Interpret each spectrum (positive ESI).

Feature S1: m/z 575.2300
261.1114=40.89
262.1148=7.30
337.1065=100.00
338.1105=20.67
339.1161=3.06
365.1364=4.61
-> Best ion formula, uncertain: C31H36NaO9+. Retention time: 275 s.

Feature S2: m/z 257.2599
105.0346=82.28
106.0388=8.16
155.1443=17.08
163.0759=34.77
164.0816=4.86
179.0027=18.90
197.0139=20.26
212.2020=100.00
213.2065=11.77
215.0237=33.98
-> Composition C15H33N2O+; not identified further. A better scan would help confirm this. Retention time: 277 s.

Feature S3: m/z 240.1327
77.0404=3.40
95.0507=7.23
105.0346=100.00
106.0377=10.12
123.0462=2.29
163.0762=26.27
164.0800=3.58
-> Likely formula C13H18O4 ([M+H]+, ion C13H19O4+). The selected precursor is its M+1 isotope peak. Retention time: 277 s.

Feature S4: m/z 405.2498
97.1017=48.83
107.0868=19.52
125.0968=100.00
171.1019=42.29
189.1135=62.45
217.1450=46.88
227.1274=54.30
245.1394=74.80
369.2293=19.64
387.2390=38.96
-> Best ion formula, uncertain: C20H37O8+. Retention time: 282 s.
Peak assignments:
387.2390 C20H35O7+ (H2O lost)
369.2293 C20H33O6+ (2 H2O lost)
245.1394 C12H21O5+
227.1274 C12H19O4+
217.1450 C11H21O4+
189.1135 C9H17O4+
171.1019 C9H15O3+
125.0968 C8H13O+
107.0868 C8H11+
97.1017 C7H13+

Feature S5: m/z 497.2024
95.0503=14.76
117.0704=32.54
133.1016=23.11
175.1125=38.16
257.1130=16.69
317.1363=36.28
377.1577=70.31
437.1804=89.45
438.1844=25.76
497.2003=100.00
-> Best ion formula, uncertain: C22H34NaO11+. A better scan would help confirm this. Retention time: 285 s.
Peak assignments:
497.2003 precursor
437.1804 C20H30NaO9+ (C2H4O2 lost)
317.1363 C16H22NaO5+
175.1125 C12H15O+
133.1016 C10H13+
117.0704 C9H9+
95.0503 C6H7O+

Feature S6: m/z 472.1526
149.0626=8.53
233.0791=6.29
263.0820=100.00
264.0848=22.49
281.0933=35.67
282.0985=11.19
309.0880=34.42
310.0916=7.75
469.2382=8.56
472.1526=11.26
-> Likely formula C26H21N3O6 ([M+H]+, ion C26H22N3O6+). A better scan would help confirm this. Retention time: 286 s.
Peak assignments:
472.1526 precursor
309.0880 C17H13N2O4+
281.0933 C16H13N2O3+
263.0820 C16H11N2O2+
233.0791 C8H13N2O6+
Ranked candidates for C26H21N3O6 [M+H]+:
O=C(NC(Cc1ccc(O)cc1)C(=O)O)c1cc2c([nH]c3ccccc32)c(-c2ccc(CO)o2)n1 (in silico): 17%
other: 83%

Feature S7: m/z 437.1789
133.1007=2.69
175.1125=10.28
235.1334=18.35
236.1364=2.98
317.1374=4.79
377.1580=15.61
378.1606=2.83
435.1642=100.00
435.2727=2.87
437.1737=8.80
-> Likely formula C20H30O9 ([M+Na]+, ion C20H30NaO9+). Retention time: 287 s.

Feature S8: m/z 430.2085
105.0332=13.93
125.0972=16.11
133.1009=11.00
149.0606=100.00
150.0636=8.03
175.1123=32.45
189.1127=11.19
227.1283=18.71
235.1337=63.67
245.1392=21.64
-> Likely formula C20H28O9 ([M+NH4]+, ion C20H32NO9+). A better scan would help confirm this. Retention time: 287 s.
Peak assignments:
245.1392 C12H21O5+
235.1337 C14H19O3+
227.1283 C12H19O4+
189.1127 C9H17O4+
175.1123 C12H15O+
149.0606 C9H9O2+
133.1009 C10H13+
125.0972 C8H13O+
105.0332 C7H5O+

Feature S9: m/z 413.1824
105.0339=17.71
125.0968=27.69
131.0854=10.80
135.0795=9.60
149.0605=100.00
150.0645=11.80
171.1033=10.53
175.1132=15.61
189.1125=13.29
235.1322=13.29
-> Likely formula C20H28O9 ([M+H]+, ion C20H29O9+). A better scan would help confirm this. Retention time: 288 s.
Peak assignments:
235.1322 C14H19O3+
189.1125 C9H17O4+
175.1132 C12H15O+
171.1033 C9H15O3+
149.0605 C9H9O2+
135.0795 C9H11O+
131.0854 C10H11+
125.0968 C8H13O+
105.0339 C7H5O+

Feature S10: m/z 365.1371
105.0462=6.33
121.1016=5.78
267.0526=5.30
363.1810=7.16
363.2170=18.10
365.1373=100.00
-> Best ion formula, uncertain: C20H22NaO5+. A better scan would help confirm this. Retention time: 290 s.

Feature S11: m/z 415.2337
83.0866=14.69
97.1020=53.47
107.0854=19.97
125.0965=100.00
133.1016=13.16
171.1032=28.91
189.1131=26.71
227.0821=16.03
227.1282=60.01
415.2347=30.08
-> Best ion formula, uncertain: C21H35O8+. Retention time: 293 s.
Peak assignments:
415.2347 precursor
227.1282 C12H19O4+
189.1131 C9H17O4+
171.1032 C9H15O3+
133.1016 C10H13+
125.0965 C8H13O+
107.0854 C8H11+
97.1020 C7H13+
83.0866 C6H11+

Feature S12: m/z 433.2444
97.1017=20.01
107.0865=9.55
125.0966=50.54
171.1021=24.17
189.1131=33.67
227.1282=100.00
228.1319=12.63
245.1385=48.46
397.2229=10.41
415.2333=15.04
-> Probably not a sample metabolite as such: magnesium adduct ion, MgC18H39N3O5S+. Retention time: 294 s.

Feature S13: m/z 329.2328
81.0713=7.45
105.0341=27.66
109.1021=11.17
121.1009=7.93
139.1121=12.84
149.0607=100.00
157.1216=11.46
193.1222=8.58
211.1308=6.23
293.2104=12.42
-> Tentatively the lipid FA 18:2;O3 (C18H32O5, [M+H]+). Retention time: 301 s.
Peak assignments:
293.2104 C18H29O3+ (2 H2O lost)
157.1216 C9H17O2+
149.0607 C9H9O2+
139.1121 C9H15O+
121.1009 C9H13+
109.1021 C8H13+
105.0341 C7H5O+
81.0713 C6H9+

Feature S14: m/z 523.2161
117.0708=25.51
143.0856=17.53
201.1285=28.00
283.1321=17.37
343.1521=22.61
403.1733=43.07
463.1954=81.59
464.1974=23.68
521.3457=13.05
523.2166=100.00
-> Best ion formula, uncertain: C24H36NaO11+. A better scan would help confirm this. Retention time: 301 s.
Peak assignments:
523.2166 precursor
463.1954 C22H32NaO9+ (C2H4O2 lost)
343.1521 C18H24NaO5+
117.0708 C9H9+

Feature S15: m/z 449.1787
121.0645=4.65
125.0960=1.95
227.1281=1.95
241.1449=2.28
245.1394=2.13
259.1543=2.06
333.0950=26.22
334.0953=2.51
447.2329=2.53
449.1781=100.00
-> Best ion formula, uncertain: C21H30NaO9+. A better scan would help confirm this. Retention time: 303 s.
Peak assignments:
449.1781 precursor
333.0950 C15H18NaO7+

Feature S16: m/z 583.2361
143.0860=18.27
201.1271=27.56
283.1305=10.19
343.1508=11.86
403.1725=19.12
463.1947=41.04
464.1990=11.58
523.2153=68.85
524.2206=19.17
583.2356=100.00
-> Best ion formula, uncertain: C26H40NaO13+. Retention time: 303 s.
Peak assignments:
583.2356 precursor
523.2153 C24H36NaO11+ (C2H4O2 lost)
403.1725 C20H28NaO7+
343.1508 C18H24NaO5+
283.1305 C16H20NaO3+
143.0860 C11H11+

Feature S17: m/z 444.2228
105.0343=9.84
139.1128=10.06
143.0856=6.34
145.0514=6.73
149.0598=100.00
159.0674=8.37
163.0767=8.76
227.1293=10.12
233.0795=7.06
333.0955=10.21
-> Likely formula C21H30O9 ([M+NH4]+, ion C21H34NO9+). A better scan would help confirm this. Retention time: 304 s.
Peak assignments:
233.0795 C13H13O4+
227.1293 C12H19O4+
163.0767 C10H11O2+
159.0674 C7H11O4+
149.0598 C9H9O2+
145.0514 C6H9O4+
143.0856 C11H11+
139.1128 C9H15O+
105.0343 C7H5O+

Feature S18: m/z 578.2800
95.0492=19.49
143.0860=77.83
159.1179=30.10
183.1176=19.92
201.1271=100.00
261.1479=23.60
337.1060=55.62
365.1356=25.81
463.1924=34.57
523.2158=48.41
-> Composition C26H44NO13+; not identified further. A better scan would help confirm this. Retention time: 305 s.
Peak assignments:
261.1479 C16H21O3+
201.1271 C14H17O+
183.1176 C14H15+
159.1179 C12H15+
143.0860 C11H11+
95.0492 C6H7O+

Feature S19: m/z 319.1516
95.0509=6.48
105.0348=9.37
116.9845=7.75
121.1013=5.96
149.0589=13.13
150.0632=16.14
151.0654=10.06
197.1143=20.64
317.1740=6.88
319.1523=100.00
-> Likely formula C16H24O5 ([M+Na]+, ion C16H24NaO5+). A better scan would help confirm this. Retention time: 306 s.
Peak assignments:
319.1523 precursor
197.1143 C9H18NaO3+
105.0348 C7H5O+
95.0509 C6H7O+
Ranked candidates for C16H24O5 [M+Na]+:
2-[2-(2-propoxyethoxy)ethoxy]ethyl benzoate, CCCOCCOCCOCCOC(=O)c1ccccc1 (in silico): 9%
2-[2-(2-propan-2-yloxyethoxy)ethoxy]ethyl benzoate, CC(C)OCCOCCOCCOC(=O)c1ccccc1: 9%
other: 82%

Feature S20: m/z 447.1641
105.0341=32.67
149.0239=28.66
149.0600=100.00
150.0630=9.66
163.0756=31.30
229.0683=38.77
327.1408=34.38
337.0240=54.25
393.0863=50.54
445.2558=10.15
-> Best ion formula, uncertain: C23H27O9+. Another ion of the same compound would help confirm this. Retention time: 310 s.
Peak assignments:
229.0683 C17H9O+
163.0756 C10H11O2+
149.0600 C9H9O2+
149.0239 C8H5O3+
105.0341 C7H5O+

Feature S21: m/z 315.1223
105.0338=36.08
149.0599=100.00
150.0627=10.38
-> Tentatively Diethylene glycol dibenzoate, O=C(OCCOCCOC(=O)c1ccccc1)c1ccccc1 (C18H18O5, [M+H]+). A better scan would help confirm this. Retention time: 311 s.
Peak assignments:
149.0599 C9H9O2+
105.0338 C7H5O+
Ranked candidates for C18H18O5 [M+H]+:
Diethylene glycol dibenzoate, O=C(OCCOCCOC(=O)c1ccccc1)c1ccccc1: 58%
other: 42%

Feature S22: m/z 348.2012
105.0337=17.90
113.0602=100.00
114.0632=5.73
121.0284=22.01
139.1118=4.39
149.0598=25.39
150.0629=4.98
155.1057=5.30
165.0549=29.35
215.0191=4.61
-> [M+NH4]+ of C16H26O7, probably Tetraethylene glycol dimethacrylate, C=C(C)C(=O)OCCOCCOCCOCCOC(=O)C(=C)C. Retention time: 312 s.
Peak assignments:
165.0549 C9H9O3+
155.1057 C9H15O2+
149.0598 C9H9O2+
139.1118 C9H15O+
121.0284 C7H5O2+
113.0602 C6H9O2+ (*CCOC(=O)C(=C)C)
105.0337 C7H5O+
Ranked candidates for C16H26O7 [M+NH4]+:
Tetraethylene glycol dimethacrylate, C=C(C)C(=O)OCCOCCOCCOCCOC(=O)C(=C)C: 76%
other: 24%

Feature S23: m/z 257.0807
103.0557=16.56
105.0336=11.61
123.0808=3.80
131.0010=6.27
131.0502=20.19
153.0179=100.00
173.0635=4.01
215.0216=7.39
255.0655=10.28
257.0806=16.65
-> Tentatively Pinocembrin, O=C1CC(c2ccccc2)Oc2cc(O)cc(O)c21 (C15H12O4, [M+H]+). Retention time: 315 s.
Peak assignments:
257.0806 precursor
153.0179 C7H5O4+
131.0502 C9H7O+
105.0336 C7H5O+
103.0557 C8H7+
Ranked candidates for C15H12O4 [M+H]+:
Pinocembrin, O=C1CC(c2ccccc2)Oc2cc(O)cc(O)c21: 55%
Pinocembrin chalcone, O=C(C=Cc1ccccc1)c1c(O)cc(O)cc1O: 14%
other: 31%

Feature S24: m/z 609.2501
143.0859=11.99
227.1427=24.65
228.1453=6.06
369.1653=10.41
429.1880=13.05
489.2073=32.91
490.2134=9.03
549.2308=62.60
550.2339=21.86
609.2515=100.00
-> Likely formula C28H42O13 ([M+Na]+, ion C28H42NaO13+). A better scan would help confirm this. Retention time: 315 s.
Peak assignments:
609.2515 precursor
549.2308 C26H38NaO11+ (C2H4O2 lost)
489.2073 C24H34NaO9+
429.1880 C22H30NaO7+
369.1653 C20H26NaO5+
143.0859 C11H11+

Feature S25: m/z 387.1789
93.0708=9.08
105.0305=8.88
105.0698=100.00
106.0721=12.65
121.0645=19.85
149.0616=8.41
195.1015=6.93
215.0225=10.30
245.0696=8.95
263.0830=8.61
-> Tentatively Cc1ccc(C2OC3COC(c4ccc(C)cc4)OC3C(C(O)CO)O2)cc1 (C22H26O6, [M+H]+). Retention time: 316 s.
Peak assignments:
195.1015 C11H15O3+
149.0616 C9H9O2+
121.0645 C8H9O+
105.0698 C8H9+
93.0708 C7H9+
Ranked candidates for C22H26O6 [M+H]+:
Cc1ccc(C2OC3COC(c4ccc(C)cc4)OC3C(C(O)CO)O2)cc1: 60%
Cc1ccccc1C1OC2COC(c3ccccc3C)OC2C(C(O)CO)O1: 3%
other: 37%

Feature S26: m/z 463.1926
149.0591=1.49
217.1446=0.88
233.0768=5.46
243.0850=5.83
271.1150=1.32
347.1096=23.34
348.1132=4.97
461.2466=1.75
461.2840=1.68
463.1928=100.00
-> Best ion formula, uncertain: C22H32NaO9+. Retention time: 322 s.
Peak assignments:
463.1928 precursor
347.1096 C16H20NaO7+
271.1150 C11H20NaO6+

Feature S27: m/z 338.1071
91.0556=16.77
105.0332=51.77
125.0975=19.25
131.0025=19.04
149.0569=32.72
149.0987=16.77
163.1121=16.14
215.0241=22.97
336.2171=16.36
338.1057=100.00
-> Tentatively Diethylene glycol dibenzoate, O=C(OCCOCCOC(=O)c1ccccc1)c1ccccc1 (C18H18O5, [M+Na]+). The selected precursor is its M+1 isotope peak. Retention time: 323 s.

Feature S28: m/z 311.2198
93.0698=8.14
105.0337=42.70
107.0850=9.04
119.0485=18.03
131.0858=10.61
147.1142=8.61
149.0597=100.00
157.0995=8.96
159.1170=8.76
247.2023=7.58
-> Best ion formula, uncertain: C18H31O4+. A better scan would help confirm this. Retention time: 328 s.
Peak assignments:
159.1170 C12H15+
149.0597 C9H9O2+
131.0858 C10H11+
119.0485 C8H7O+
107.0850 C8H11+
105.0337 C7H5O+
93.0698 C7H9+
Ranked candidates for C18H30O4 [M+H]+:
Sterebin A, CC(=O)C=CC1C(C)(O)C(O)C(O)C2C(C)(C)CCCC21C: 19%
other: 81%

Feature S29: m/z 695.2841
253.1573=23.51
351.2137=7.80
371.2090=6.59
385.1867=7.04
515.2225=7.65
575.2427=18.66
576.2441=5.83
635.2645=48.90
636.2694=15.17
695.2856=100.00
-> Best ion formula, uncertain: C32H48NaO15+. Retention time: 331 s.
Peak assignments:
695.2856 precursor
635.2645 C30H44NaO13+ (C2H4O2 lost)
515.2225 C26H36NaO9+

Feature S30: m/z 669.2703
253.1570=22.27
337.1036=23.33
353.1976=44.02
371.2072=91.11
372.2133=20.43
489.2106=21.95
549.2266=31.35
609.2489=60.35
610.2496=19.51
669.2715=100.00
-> Likely formula C30H46O15 ([M+Na]+, ion C30H46NaO15+). Retention time: 331 s.
Peak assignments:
669.2715 precursor
609.2489 C28H42NaO13+ (C2H4O2 lost)
549.2266 C24H37O14+
489.2106 C24H34NaO9+
253.1570 C16H22NaO+

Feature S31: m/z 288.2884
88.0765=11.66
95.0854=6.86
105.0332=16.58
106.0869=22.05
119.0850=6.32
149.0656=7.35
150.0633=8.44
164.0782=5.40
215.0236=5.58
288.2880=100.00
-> Best ion formula, uncertain: C17H38NO2+. Retention time: 334 s.

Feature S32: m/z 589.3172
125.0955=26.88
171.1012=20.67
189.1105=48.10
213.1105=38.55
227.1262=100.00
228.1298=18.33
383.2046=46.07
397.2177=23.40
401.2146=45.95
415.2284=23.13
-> Composition C29H49O12+; not identified further. Retention time: 339 s.

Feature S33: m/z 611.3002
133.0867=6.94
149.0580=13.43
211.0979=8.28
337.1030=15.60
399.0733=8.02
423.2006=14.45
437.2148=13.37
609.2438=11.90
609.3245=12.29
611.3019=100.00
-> Best ion formula, uncertain: C29H48NaO12+. A better scan would help confirm this. Retention time: 340 s.

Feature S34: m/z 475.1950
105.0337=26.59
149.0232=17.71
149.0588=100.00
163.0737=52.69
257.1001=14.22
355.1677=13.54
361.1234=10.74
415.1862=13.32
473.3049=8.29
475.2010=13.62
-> Likely formula C25H30O9 ([M+H]+, ion C25H31O9+). Likely class: Benzene and substituted derivatives. Another ion of the same compound would help confirm this. Retention time: 343 s.
Peak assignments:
475.2010 precursor
257.1001 C19H13O+
149.0588 C9H9O2+
149.0232 C8H5O3+
105.0337 C7H5O+

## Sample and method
Species: Homo sapiens
Instrument: maXis
Preparation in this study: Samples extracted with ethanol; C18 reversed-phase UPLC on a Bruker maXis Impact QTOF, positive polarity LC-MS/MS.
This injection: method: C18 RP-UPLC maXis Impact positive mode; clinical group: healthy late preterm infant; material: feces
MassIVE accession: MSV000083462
